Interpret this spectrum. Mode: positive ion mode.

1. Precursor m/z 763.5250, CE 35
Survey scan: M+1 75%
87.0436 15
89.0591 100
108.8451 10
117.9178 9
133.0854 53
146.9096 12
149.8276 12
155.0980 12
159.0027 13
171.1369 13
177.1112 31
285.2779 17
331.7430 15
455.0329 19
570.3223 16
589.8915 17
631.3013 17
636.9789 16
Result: Likely multiply charged ion. This ion alone may not settle the call. It comes off at 2.2 min.

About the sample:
Organism or sample type: Homo sapiens
MS platform: Obitrap ID-X Tribrid
Decomposition stage: Skeletonised
Method: HILIC, positive ESI, metabolomics
Time: 219 days post-mortem
Material: tibial bone
Clinical group: deceased body donor
Title: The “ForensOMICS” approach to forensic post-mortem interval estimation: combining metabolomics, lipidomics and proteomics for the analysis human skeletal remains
